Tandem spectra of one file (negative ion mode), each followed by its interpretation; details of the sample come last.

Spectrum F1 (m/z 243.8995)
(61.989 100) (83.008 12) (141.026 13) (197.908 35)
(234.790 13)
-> Reads as inorganic or metal-containing ion. This scan alone may not settle the call. It comes off at 196 s. CE 77.

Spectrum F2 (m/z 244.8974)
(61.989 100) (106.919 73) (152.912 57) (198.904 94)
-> Reads as inorganic or metal-containing ion. It comes off at 195 s. CE 77.

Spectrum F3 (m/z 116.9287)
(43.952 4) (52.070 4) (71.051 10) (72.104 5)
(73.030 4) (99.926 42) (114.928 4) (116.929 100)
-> Unknown. It comes off at 198 s. CE 77.

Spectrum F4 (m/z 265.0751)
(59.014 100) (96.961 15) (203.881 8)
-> Tentative composition C10H17O6S-. It comes off at 195 s. CE 77.
Peak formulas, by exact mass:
- 59.014: C2H3O2-
- 96.961: HO4S- loss of C10H16O2

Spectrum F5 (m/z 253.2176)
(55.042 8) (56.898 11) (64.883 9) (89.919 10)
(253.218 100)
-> Composition C16H29O2-; not identified further. Possibly formed in the source. It comes off at 193 s. CE 77.

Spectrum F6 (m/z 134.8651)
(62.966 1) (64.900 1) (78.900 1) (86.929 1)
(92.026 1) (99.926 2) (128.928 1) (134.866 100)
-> Reads as inorganic or metal-containing ion. The spectrum may be mixed. It comes off at 193 s. CE 77.

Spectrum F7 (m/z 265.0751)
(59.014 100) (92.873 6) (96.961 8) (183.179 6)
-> Tentative composition C10H17O6S-. It comes off at 198 s. CE 77.
Peak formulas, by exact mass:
- 59.014: C2H3O2-
- 96.961: HO4S- loss of C10H16O2

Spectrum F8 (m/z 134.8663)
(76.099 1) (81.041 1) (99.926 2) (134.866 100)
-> Reads as inorganic or metal-containing ion. This scan alone may not settle the call. It comes off at 199 s. CE 77.

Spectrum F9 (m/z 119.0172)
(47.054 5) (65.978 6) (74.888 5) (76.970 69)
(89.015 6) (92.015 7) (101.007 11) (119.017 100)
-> Tentative composition C4H7O2S-. This scan alone may not settle the call. It comes off at 194 s. CE 77.
Peak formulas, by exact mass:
- 76.970: CHO2S- loss of C3H6
- 101.007: C4H5OS- loss of H2O
- 119.017: C4H7O2S- precursor

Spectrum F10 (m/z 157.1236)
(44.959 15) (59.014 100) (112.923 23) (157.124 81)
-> Likely formula C9H18O2 ([M-H]-, ion C9H17O2-). The spectrum may be mixed. It comes off at 194 s. CE 77.
Peak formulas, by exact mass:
- 59.014: C2H3O2- loss of C7H14
- 157.124: C9H17O2- precursor
Structure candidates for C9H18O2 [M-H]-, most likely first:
- Heptyl acetate, CCCCCCCOC(C)=O (28%)
- something else (72%)

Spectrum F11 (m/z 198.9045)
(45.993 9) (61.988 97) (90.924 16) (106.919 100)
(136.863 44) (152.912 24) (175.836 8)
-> Reads as inorganic or metal-containing ion. It comes off at 192 s. CE 77.

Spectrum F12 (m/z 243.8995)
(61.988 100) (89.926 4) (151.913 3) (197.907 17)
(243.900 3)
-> Reads as inorganic or metal-containing ion. This scan alone may not settle the call. It comes off at 193 s. CE 77.

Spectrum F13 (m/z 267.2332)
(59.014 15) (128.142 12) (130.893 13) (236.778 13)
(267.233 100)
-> Tentative composition C17H31O2-. This scan alone may not settle the call. It comes off at 195 s. CE 77.

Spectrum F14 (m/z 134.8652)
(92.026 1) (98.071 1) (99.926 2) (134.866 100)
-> Reads as inorganic or metal-containing ion. This scan alone may not settle the call. It comes off at 197 s. CE 77.

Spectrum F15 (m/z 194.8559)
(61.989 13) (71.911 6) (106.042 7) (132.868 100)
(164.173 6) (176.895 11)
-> Reads as inorganic or metal-containing ion. It comes off at 192 s. CE 77.

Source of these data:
MS platform: Thermo Orbitrap Exploris 240
Run type: pooled QC
Sample metadata: material: Bacterial cells
Dataset: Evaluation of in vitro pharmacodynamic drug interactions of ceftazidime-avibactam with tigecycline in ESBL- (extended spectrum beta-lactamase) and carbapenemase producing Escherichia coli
